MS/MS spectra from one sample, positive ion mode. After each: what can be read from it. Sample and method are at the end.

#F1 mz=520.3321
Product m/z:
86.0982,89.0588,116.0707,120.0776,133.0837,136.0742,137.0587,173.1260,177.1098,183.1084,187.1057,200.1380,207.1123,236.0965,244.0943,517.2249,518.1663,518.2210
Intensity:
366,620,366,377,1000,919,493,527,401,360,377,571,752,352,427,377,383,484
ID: Ion formula C22H50NO12+; adduct and structure open. This scan alone may not settle the call. (p = 0.97). Retention time: 193 s.
Assigned peaks: 244.0943 C14H14NO3+; 177.1098 C8H17O4+; 137.0587 C8H9O2+; 133.0837 C6H13O3+; 89.0588 C4H9O2+

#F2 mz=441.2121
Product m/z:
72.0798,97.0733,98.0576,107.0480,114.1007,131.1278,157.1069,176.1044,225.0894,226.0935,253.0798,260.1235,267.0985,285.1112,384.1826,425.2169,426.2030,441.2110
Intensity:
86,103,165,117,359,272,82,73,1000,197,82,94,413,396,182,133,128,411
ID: Likely formula C23H28N4O5 ([M+H]+, ion C23H29N4O5+). This scan alone may not settle the call. (p = 0.71). Retention time: 200 s.
Assigned peaks: 441.2110 C23H29N4O5+ precursor; 285.1112 C17H17O4+ loss of C6H12N4O; 267.0985 C17H15O3+ loss of C6H14N4O2; 253.0798 C11H13N2O5+ loss of C12H16N2; 225.0894 C15H13O2+; 176.1044 C11H14NO+; 157.1069 C6H13N4O+; 131.1278 C5H15N4+; 114.1007 C5H12N3+; 107.0480 C7H7O+; 72.0798 C4H10N+

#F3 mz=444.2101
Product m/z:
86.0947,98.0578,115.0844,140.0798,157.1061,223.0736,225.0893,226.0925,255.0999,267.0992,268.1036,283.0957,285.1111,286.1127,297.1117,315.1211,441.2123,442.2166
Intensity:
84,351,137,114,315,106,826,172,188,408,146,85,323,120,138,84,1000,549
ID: Small ions: 115.0844 C5H11N2O+, 86.0947 C5H12N+. Retention time: 198 s.

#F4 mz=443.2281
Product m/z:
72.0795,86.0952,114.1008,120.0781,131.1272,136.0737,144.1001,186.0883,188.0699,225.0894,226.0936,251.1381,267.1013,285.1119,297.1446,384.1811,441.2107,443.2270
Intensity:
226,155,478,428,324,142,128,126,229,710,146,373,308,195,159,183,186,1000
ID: Likely formula C23H30N4O5 ([M+H]+, ion C23H31N4O5+). This scan alone may not settle the call. (p = 0.79). Retention time: 202 s.
Assigned peaks: 443.2270 C23H31N4O5+ precursor; 297.1446 C19H21O3+ loss of C4H10N4O2; 251.1381 C13H19N2O3+ loss of C10H12N2O2; 225.0894 C15H13O2+; 188.0699 C11H10NO2+; 144.1001 C7H14NO2+; 136.0737 C8H10NO+; 131.1272 C5H15N4+; 120.0781 C8H10N+; 114.1008 C5H12N3+; 86.0952 C5H12N+; 72.0795 C4H10N+

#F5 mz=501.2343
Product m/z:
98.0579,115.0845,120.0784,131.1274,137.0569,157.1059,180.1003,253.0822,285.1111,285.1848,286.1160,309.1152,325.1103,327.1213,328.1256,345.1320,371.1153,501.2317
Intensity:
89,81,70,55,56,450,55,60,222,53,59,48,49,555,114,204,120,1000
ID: Small ions: 131.1274 C5H15N4+, 115.0845 C5H11N2O+. Retention time: 200 s.

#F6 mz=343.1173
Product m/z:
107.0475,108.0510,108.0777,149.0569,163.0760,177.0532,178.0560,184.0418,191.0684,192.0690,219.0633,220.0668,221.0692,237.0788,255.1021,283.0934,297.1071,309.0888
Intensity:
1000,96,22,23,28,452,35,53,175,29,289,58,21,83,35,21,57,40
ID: Likely formula C19H18O6 ([M+H]+, ion C19H19O6+). (p = 0.84). Retention time: 222 s.
Assigned peaks: 297.1071 C18H17O4+ loss of CH2O2; 219.0633 C12H11O4+ loss of C7H8O2; 191.0684 C11H11O3+ loss of C8H8O3; 177.0532 C10H9O3+ loss of C9H10O3; 107.0475 C7H7O+

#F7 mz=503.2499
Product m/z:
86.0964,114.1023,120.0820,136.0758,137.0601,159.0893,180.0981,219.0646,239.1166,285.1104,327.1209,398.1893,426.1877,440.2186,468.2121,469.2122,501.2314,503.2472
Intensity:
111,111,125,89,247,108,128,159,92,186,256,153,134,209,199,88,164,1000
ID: Tentative composition C25H35N4O7+. This scan alone may not settle the call. (p = 0.66). Retention time: 195 s.
Assigned peaks: 503.2472 C25H35N4O7+ precursor; 468.2121 C25H30N3O6+ loss of H2O + NH3; 426.1877 C24H28NO6+ loss of CH7N3O; 327.1209 C19H19O5+ loss of C6H16N4O2; 285.1104 C17H17O4+; 239.1166 C15H15N2O+; 159.0893 C10H11N2+; 136.0758 C8H10NO+; 114.1023 C5H12N3+; 86.0964 C5H12N+

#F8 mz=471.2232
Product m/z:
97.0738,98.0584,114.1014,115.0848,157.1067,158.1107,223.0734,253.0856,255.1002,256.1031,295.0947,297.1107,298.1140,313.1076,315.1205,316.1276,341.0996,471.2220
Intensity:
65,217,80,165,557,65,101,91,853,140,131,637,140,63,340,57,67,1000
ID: Small ions: 115.0848 C5H11N2O+. Retention time: 197 s.

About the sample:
Sample origin: Homo sapiens
Mass spectrometer: maXis
Preparation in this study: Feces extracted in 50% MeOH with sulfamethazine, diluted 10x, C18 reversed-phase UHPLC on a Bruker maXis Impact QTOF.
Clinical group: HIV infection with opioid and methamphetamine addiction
Method: C18 RP-UHPLC, Bruker maXis Impact
Extract: 50% methanol
Material: feces
Treatment: no buffer
Study: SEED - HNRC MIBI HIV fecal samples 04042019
